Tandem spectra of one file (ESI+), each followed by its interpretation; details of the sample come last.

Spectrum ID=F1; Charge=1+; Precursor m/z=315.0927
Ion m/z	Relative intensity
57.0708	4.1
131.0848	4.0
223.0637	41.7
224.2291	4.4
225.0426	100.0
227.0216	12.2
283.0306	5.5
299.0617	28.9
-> Reads as siloxane background ion. Retention time: 845 s.

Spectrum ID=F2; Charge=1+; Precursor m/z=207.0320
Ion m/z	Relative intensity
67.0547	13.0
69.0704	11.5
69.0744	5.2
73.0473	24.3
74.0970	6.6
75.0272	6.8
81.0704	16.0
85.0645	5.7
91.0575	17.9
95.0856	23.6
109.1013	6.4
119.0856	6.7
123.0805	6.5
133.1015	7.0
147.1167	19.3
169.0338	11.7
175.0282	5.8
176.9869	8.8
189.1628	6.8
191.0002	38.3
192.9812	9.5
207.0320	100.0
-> By mass alone: 81.0704 C6H9+, 69.0704 C5H9+, 67.0547 C5H7+. No formula scored well. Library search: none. Retention time: 846 s.

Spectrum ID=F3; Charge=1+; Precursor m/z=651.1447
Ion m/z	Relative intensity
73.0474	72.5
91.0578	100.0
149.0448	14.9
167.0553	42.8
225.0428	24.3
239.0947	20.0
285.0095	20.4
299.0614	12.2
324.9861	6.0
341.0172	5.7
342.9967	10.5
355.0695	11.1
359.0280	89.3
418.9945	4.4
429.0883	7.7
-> Reads as siloxane background ion. Retention time: 846 s.

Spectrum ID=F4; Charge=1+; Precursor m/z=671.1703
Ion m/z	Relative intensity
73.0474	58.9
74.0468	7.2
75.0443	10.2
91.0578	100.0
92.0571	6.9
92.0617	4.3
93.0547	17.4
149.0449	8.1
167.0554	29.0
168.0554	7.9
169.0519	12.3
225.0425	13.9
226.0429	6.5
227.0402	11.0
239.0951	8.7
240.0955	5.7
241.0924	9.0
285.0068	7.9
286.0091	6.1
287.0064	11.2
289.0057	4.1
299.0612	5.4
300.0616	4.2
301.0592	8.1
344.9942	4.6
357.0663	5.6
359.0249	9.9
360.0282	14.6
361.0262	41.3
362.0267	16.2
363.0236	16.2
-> By mass alone: 149.0449 C5H9O5+, 93.0547 C3H9O3+, 75.0443 C3H7O2+. No formula scored well. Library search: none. Retention time: 847 s.

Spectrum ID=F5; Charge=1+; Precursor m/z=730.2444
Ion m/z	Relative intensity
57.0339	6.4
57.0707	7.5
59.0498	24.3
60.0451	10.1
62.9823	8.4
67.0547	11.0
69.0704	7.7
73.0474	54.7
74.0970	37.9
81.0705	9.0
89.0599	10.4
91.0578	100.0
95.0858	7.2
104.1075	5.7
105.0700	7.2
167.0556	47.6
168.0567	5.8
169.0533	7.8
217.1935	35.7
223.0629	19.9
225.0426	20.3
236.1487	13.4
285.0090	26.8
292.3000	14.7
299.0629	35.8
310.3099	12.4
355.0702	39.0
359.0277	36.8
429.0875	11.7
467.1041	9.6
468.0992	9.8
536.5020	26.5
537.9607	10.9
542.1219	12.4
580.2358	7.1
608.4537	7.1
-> By mass alone: 105.0700 C8H9+, 104.1075 C5H14NO+, 95.0858 C7H11+, 89.0599 C4H9O2+, 81.0705 C6H9+, 74.0970 C4H12N+, 69.0704 C5H9+, 67.0547 C5H7+, 57.0339 C3H5O+. No formula scored well. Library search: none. Retention time: 847 s.

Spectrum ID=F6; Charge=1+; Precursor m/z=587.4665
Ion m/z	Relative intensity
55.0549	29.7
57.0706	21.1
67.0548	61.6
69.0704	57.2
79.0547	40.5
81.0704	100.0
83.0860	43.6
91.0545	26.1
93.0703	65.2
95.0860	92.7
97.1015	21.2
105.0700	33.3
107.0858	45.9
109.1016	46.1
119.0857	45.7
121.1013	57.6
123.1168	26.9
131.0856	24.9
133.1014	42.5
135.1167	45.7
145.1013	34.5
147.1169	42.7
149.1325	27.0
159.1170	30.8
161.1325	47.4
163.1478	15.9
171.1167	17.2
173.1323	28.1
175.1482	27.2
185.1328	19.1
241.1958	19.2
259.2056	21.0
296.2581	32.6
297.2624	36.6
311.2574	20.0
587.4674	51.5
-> Tentative composition C37H63O5+. Retention time: 848 s.
Peak assignments: 587.4674 C37H63O5+ (precursor); 259.2056 C18H27O+; 241.1958 C18H25+; 185.1328 C14H17+; 175.1482 C13H19+; 173.1323 C13H17+; 171.1167 C13H15+; 163.1478 C12H19+; 161.1325 C12H17+; 159.1170 C12H15+; 149.1325 C11H17+; 147.1169 C11H15+; 145.1013 C11H13+; 135.1167 C10H15+; 133.1014 C10H13+; 131.0856 C10H11+; 123.1168 C9H15+; 121.1013 C9H13+; 119.0857 C9H11+; 109.1016 C8H13+; 107.0858 C8H11+; 105.0700 C8H9+; 97.1015 C7H13+; 95.0860 C7H11+; 93.0703 C7H9+; 91.0545 C7H7+; 83.0860 C6H11+; 81.0704 C6H9+; 79.0547 C6H7+; 69.0704 C5H9+; 67.0548 C5H7+; 57.0706 C4H9+; 55.0549 C4H7+

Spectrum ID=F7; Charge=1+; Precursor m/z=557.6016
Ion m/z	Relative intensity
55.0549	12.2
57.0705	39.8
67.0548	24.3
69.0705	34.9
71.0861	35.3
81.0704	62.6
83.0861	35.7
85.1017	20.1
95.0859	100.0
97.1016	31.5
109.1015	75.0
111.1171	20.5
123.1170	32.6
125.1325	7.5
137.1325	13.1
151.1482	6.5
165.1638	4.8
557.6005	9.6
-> Tentative composition C40H77+. Retention time: 848 s.
Peak assignments: 557.6005 C40H77+ (precursor); 165.1638 C12H21+; 151.1482 C11H19+; 137.1325 C10H17+; 125.1325 C9H17+; 123.1170 C9H15+; 111.1171 C8H15+; 109.1015 C8H13+; 97.1016 C7H13+; 95.0859 C7H11+; 85.1017 C6H13+; 83.0861 C6H11+; 81.0704 C6H9+; 71.0861 C5H11+; 69.0705 C5H9+; 67.0548 C5H7+; 57.0705 C4H9+; 55.0549 C4H7+

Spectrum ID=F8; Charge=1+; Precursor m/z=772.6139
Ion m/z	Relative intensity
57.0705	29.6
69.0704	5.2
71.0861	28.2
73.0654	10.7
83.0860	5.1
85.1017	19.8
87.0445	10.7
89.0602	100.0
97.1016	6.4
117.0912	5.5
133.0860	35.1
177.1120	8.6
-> [M+NH4]+ of C40H82O12; a weak lead is CCCCCCCCCCCCCCCCCCOCCOCCOCCOCCOCCOCCOCCOCCOCCOCCOCCO or something close to it. Class: Organooxygen compounds. Retention time: 849 s.
Chance of each structure for C40H82O12 [M+NH4]+: CCCCCCCCCCCCCCCCCCOCCOCCOCCOCCOCCOCCOCCOCCOCCOCCOCCO, p=0.59; not listed, p=0.41
Peak assignments: 177.1120 C8H17O4+; 133.0860 C6H13O3+; 117.0912 C6H13O2+; 97.1016 C7H13+; 89.0602 C4H9O2+; 87.0445 C4H7O2+; 85.1017 C6H13+; 83.0860 C6H11+; 73.0654 C4H9O+; 71.0861 C5H11+; 69.0704 C5H9+; 57.0705 C4H9+

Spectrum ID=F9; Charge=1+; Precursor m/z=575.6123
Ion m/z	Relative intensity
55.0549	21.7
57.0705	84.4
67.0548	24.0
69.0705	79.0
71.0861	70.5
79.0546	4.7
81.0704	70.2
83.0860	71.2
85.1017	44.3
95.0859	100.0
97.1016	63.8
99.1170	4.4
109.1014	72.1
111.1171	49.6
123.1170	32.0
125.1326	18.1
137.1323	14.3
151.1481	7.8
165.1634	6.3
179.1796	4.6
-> Tentative composition C40H79O+. Retention time: 849 s.
Peak assignments: 179.1796 C13H23+; 165.1634 C12H21+; 151.1481 C11H19+; 137.1323 C10H17+; 125.1326 C9H17+; 123.1170 C9H15+; 111.1171 C8H15+; 109.1014 C8H13+; 99.1170 C7H15+; 97.1016 C7H13+; 95.0859 C7H11+; 85.1017 C6H13+; 83.0860 C6H11+; 81.0704 C6H9+; 79.0546 C6H7+; 71.0861 C5H11+; 69.0705 C5H9+; 67.0548 C5H7+; 57.0705 C4H9+; 55.0549 C4H7+

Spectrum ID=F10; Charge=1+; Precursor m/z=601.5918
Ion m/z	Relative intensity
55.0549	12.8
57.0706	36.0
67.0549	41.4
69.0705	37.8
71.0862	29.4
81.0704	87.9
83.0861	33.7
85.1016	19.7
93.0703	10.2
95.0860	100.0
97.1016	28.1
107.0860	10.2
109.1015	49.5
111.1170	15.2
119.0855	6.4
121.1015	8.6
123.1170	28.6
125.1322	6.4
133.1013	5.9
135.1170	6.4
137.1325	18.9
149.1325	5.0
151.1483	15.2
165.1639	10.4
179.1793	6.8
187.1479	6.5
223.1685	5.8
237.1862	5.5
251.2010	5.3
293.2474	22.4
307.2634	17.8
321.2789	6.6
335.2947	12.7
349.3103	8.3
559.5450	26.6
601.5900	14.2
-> Tentative composition C41H77O2+. Retention time: 850 s.
Peak assignments: 601.5900 C41H77O2+ (precursor); 559.5450 C38H71O2+; 349.3103 C23H41O2+; 335.2947 C22H39O2+; 321.2789 C21H37O2+; 307.2634 C20H35O2+; 293.2474 C19H33O2+; 251.2010 C16H27O2+; 237.1862 C15H25O2+; 187.1479 C14H19+; 179.1793 C13H23+; 165.1639 C12H21+; 151.1483 C11H19+; 149.1325 C11H17+; 137.1325 C10H17+; 135.1170 C10H15+; 133.1013 C10H13+; 125.1322 C9H17+; 123.1170 C9H15+; 121.1015 C9H13+; 119.0855 C9H11+; 111.1170 C8H15+; 109.1015 C8H13+; 107.0860 C8H11+; 97.1016 C7H13+; 95.0860 C7H11+; 93.0703 C7H9+; 85.1016 C6H13+; 83.0861 C6H11+; 81.0704 C6H9+; 71.0862 C5H11+; 69.0705 C5H9+; 67.0549 C5H7+; 57.0706 C4H9+; 55.0549 C4H7+

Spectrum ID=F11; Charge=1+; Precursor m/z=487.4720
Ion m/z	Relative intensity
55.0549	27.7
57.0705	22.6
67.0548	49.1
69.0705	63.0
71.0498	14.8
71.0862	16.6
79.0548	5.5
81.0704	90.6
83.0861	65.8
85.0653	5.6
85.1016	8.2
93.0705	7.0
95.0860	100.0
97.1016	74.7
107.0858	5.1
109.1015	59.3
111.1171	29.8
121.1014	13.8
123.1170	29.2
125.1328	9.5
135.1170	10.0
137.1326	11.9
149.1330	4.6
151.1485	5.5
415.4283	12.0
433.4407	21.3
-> [M+H]+ of C30H62O4; a weak lead is triacontane-1,3,27,29-tetrol, CC(O)CC(O)CCCCCCCCCCCCCCCCCCCCCCCC(O)CCO or something close to it. Retention time: 850 s.
Chance of each structure for C30H62O4 [M+H]+: triacontane-1,3,27,29-tetrol, CC(O)CC(O)CCCCCCCCCCCCCCCCCCCCCCCC(O)CCO, p=0.26; not listed, p=0.74
Peak assignments: 433.4407 C30H57O+; 151.1485 C11H19+; 149.1330 C11H17+; 137.1326 C10H17+; 135.1170 C10H15+; 125.1328 C9H17+; 123.1170 C9H15+; 121.1014 C9H13+; 111.1171 C8H15+; 109.1015 C8H13+; 107.0858 C8H11+; 97.1016 C7H13+; 95.0860 C7H11+; 93.0705 C7H9+; 85.1016 C6H13+; 85.0653 C5H9O+; 83.0861 C6H11+; 81.0704 C6H9+; 79.0548 C6H7+; 71.0862 C5H11+; 71.0498 C4H7O+; 69.0705 C5H9+; 67.0548 C5H7+; 57.0705 C4H9+; 55.0549 C4H7+

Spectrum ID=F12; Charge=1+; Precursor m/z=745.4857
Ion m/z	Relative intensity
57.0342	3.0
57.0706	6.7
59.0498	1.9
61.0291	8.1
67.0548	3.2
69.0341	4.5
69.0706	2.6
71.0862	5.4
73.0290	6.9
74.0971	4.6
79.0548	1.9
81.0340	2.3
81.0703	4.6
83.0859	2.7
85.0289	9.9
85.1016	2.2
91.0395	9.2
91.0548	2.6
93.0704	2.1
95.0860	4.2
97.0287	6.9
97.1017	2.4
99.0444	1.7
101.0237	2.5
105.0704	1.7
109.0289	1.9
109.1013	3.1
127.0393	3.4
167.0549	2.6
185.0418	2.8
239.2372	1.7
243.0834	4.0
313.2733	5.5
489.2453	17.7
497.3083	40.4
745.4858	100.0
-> By mass alone: 127.0393 C6H7O3+, 109.1013 C8H13+, 101.0237 C4H5O3+, 97.1017 C7H13+, 97.0287 C5H5O2+, 95.0860 C7H11+, 93.0704 C7H9+, 91.0548 C7H7+, 91.0395 C3H7O3+, 85.1016 C6H13+, 85.0289 C4H5O2+, 83.0859 C6H11+, 81.0703 C6H9+, 81.0340 C5H5O+, 74.0971 C4H12N+, 73.0290 C3H5O2+, 71.0862 C5H11+, 69.0341 C4H5O+, 67.0548 C5H7+. No formula scored well. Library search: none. Retention time: 852 s.

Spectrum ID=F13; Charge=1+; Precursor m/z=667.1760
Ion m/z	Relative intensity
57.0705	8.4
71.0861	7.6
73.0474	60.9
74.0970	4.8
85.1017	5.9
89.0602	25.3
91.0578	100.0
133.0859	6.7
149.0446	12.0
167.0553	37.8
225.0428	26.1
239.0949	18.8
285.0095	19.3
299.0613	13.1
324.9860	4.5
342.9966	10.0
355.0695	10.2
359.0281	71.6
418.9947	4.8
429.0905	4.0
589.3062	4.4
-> Reads as siloxane background ion. Retention time: 853 s.

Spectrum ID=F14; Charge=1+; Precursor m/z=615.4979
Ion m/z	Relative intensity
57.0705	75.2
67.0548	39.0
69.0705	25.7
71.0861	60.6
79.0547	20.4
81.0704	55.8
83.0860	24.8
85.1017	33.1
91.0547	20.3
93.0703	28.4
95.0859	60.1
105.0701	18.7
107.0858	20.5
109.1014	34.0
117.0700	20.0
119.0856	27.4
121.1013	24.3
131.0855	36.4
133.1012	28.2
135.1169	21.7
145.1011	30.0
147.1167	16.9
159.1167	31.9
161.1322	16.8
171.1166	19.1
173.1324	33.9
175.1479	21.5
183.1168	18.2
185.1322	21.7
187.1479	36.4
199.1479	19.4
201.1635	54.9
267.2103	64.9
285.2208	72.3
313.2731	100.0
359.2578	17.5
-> Composition C39H67O5+; not identified further. Retention time: 853 s.
Peak assignments: 201.1635 C15H21+; 199.1479 C15H19+; 187.1479 C14H19+; 185.1322 C14H17+; 183.1168 C14H15+; 175.1479 C13H19+; 173.1324 C13H17+; 171.1166 C13H15+; 161.1322 C12H17+; 159.1167 C12H15+; 147.1167 C11H15+; 145.1011 C11H13+; 135.1169 C10H15+; 133.1012 C10H13+; 131.0855 C10H11+; 121.1013 C9H13+; 119.0856 C9H11+; 117.0700 C9H9+; 109.1014 C8H13+; 107.0858 C8H11+; 105.0701 C8H9+; 95.0859 C7H11+; 93.0703 C7H9+; 91.0547 C7H7+; 85.1017 C6H13+; 83.0860 C6H11+; 81.0704 C6H9+; 79.0547 C6H7+; 71.0861 C5H11+; 69.0705 C5H9+; 67.0548 C5H7+; 57.0705 C4H9+

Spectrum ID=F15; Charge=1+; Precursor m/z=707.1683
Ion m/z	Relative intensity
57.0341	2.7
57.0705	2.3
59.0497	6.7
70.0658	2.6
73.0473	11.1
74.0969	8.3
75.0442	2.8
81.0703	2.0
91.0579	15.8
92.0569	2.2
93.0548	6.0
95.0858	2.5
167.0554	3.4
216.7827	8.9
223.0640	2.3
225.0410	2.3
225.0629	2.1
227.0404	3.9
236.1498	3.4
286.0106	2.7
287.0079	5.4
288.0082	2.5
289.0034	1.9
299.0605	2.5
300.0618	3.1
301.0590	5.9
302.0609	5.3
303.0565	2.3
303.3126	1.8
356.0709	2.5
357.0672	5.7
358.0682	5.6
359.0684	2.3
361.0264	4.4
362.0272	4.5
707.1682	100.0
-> By mass alone: 95.0858 C7H11+, 93.0548 C3H9O3+, 81.0703 C6H9+, 75.0442 C3H7O2+, 74.0969 C4H12N+, 70.0658 C4H8N+, 59.0497 C3H7O+, 57.0705 C4H9+. Often a marker: 70.0658 (proline immonium); isomers are possible. No formula scored well. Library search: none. Retention time: 854 s.

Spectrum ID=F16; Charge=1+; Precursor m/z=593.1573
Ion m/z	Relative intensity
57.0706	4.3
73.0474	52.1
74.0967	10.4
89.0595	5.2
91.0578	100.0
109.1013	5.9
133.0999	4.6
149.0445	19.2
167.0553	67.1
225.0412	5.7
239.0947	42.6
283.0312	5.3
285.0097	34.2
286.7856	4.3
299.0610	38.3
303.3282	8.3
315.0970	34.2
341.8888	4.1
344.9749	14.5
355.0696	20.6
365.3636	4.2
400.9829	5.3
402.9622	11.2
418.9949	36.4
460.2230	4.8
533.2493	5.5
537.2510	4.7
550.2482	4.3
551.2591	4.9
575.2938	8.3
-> By mass alone: 149.0445 C5H9O5+, 109.1013 C8H13+, 89.0595 C4H9O2+, 74.0967 C4H12N+. No formula scored well. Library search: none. Retention time: 854 s.

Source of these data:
Sample origin: Rivularia sp.
Instrument: Q Exactive HF
Study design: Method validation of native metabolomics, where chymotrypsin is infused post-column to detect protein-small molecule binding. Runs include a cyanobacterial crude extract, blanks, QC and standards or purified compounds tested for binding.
Material: cyanobacterial biofilm crude extract
Project: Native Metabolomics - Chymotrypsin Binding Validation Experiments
